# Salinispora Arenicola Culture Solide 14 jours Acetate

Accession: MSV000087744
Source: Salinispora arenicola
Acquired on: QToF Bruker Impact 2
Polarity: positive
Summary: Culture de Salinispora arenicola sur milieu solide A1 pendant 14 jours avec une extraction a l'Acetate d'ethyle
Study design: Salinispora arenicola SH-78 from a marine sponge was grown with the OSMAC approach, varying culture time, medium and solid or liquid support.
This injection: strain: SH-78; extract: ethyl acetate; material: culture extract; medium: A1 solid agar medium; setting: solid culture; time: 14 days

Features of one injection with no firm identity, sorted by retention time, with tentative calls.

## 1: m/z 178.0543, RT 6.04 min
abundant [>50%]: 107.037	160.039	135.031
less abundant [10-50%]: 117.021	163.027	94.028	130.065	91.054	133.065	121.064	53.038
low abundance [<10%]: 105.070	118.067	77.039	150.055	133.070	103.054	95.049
Ion C9H8NO3+, likely [M+H]+ of C9H7NO3; structure open.

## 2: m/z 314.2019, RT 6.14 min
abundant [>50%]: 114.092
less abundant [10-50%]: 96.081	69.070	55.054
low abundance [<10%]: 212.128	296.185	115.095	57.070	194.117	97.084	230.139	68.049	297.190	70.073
The ion is C16H28NO5+. This scan alone may not settle the call.

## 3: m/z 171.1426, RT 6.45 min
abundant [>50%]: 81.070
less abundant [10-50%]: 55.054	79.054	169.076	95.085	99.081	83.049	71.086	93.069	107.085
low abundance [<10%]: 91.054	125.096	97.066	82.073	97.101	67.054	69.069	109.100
Ion C10H19O2+, likely [M+H]+ of C10H18O2; structure open.

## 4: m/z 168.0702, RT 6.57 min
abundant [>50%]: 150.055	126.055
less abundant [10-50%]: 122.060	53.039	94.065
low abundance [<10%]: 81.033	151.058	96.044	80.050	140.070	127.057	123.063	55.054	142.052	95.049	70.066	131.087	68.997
Ion C8H10NO3+, likely [M+H]+ of C8H9NO3; structure open.

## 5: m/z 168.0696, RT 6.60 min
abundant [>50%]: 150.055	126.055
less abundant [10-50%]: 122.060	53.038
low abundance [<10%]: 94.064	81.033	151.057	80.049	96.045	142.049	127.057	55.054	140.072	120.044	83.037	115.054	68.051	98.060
Ion C8H10NO3+, likely [M+H]+ of C8H9NO3; structure open.

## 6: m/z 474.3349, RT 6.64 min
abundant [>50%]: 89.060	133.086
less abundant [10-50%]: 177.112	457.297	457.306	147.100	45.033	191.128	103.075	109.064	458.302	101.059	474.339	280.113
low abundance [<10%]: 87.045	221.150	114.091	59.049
Ion C21H48NO10+, likely [M+NH4]+ of C21H44O10; structure open. This scan alone may not settle the call.
Ranked candidates for C21H44O10 [M+NH4]+: CCOCCOCCOCCOCCOCCOCCOCCOCCOCCOC 11% | something else 89%

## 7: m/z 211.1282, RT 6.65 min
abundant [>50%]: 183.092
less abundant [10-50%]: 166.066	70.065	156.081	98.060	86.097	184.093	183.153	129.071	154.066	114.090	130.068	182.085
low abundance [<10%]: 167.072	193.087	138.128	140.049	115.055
Ion C14H15N2+, likely [M+H]+ of C14H14N2; structure open.

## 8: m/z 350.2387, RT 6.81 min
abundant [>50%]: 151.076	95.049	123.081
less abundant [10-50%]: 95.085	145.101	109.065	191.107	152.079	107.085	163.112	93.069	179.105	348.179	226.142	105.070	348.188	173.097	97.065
The ion is C20H32NO4+. This scan alone may not settle the call.

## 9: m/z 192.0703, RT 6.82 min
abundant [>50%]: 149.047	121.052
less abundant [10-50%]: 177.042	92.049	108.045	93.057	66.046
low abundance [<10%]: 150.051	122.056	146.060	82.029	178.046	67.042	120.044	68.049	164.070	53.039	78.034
Ion C10H10NO3+, likely [M+H]+ of C10H9NO3; structure open.

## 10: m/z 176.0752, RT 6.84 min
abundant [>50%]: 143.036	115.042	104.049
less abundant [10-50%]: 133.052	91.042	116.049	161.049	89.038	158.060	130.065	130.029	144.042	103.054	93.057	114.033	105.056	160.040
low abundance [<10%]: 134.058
Ion C10H10NO2+, likely [M+H]+ of C10H9NO2; structure open.

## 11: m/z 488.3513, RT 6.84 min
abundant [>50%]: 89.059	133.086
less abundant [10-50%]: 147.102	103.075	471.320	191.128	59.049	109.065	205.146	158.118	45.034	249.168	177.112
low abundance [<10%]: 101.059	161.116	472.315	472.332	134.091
Losses from the precursor: NH3 to 471.320. The ion is C22H50NO10+. This scan alone may not settle the call.

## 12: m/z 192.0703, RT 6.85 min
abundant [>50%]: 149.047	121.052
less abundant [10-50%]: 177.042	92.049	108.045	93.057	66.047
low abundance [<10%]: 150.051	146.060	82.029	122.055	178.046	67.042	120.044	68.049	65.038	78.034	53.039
Ion C10H10NO3+, likely [M+H]+ of C10H9NO3; structure open.

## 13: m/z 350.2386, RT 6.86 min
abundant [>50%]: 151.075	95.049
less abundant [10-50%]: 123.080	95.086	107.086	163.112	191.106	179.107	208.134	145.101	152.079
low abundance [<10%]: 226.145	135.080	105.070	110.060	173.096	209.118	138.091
The ion is C20H32NO4+. This scan alone may not settle the call.

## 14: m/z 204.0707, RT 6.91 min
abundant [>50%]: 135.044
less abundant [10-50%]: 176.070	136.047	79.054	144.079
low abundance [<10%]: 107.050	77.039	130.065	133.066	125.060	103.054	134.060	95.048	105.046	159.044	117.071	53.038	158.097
Ion C11H10NO3+, likely [M+H]+ of C11H9NO3; structure open.

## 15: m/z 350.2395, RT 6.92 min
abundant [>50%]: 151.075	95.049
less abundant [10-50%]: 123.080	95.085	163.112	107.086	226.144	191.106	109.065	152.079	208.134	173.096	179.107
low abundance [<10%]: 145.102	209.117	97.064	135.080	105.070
The ion is C20H32NO4+. This scan alone may not settle the call.

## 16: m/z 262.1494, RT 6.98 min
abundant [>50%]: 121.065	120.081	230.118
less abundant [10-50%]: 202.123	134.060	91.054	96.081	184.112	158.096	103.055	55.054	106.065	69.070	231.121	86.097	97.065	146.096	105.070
Tentative composition C15H20NO3+.

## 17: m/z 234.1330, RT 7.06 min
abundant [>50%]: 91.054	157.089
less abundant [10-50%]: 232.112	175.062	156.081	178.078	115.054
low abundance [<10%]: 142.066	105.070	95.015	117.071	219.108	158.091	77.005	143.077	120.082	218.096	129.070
Ion C17H16N+, likely [M+H]+ of C17H15N; structure open.

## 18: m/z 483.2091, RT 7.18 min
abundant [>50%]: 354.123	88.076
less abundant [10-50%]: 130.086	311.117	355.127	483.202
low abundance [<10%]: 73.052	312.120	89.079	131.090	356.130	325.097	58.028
[M+H]+ of C28H26N4O4; probably 7-Hydroxystaurosporine, CNC1CC2OC(C)(C1OC)n1c3ccccc3c3c4c(c5c6ccccc6n2c5c31)C(=O)NC4O or a near isomer.

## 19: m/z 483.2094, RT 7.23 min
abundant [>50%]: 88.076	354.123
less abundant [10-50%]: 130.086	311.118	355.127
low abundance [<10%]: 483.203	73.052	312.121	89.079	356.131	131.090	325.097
[M+H]+ of C28H26N4O4; probably 7-Hydroxystaurosporine, CNC1CC2OC(C)(C1OC)n1c3ccccc3c3c4c(c5c6ccccc6n2c5c31)C(=O)NC4O or a near isomer.

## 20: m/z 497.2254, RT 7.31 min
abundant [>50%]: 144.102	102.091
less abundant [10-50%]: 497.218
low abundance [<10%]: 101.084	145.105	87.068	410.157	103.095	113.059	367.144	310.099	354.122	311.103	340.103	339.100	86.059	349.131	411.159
Ion C29H29N4O4+, likely [M+H]+ of C29H28N4O4; structure open.
Ranked candidates for C29H28N4O4 [M+H]+: 4'-N-methyl-5'-hydroxystaurosporine, COC1C(N(C)C)C(O)C2OC1(C)n1c3ccccc3c3c4c(c5c6ccccc6n2c5c31)C(=O)NC4 13% | COC1C(N(C)C)CC2OC1(C)n1c3ccccc3c3c4c(c5c6ccccc6n2c5c31)C(=O)NC4O (in silico) 3% | something else 84%

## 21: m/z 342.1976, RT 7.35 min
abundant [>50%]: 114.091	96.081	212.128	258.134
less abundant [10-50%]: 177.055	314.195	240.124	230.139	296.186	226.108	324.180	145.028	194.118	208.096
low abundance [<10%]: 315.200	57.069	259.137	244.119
Tentative composition C17H28NO6+.

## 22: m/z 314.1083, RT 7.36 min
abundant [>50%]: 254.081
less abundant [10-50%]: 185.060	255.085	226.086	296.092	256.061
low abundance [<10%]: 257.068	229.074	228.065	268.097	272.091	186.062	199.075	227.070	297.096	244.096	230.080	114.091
Ion C17H16NO5+, likely [M+H]+ of C17H15NO5; structure open.

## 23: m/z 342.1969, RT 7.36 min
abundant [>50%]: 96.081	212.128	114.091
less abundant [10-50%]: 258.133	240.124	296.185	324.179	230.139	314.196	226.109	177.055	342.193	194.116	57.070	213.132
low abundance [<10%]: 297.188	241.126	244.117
Tentative composition C17H28NO6+.

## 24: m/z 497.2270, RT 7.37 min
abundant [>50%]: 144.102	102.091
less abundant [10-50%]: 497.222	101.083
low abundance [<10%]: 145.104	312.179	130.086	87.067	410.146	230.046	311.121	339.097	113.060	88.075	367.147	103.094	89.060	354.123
Ion C29H29N4O4+, likely [M+H]+ of C29H28N4O4; structure open. Class: Indoles and derivatives.
Ranked candidates for C29H28N4O4 [M+H]+: 4'-N-methyl-5'-hydroxystaurosporine, COC1C(N(C)C)C(O)C2OC1(C)n1c3ccccc3c3c4c(c5c6ccccc6n2c5c31)C(=O)NC4 13% | COC1C(N(C)C)CC2OC1(C)n1c3ccccc3c3c4c(c5c6ccccc6n2c5c31)C(=O)NC4O (in silico) 3% | something else 84%

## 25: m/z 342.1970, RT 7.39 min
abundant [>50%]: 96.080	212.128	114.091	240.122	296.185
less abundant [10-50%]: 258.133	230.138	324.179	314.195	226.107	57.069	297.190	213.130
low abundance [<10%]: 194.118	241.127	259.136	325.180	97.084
Tentative composition C17H28NO6+.
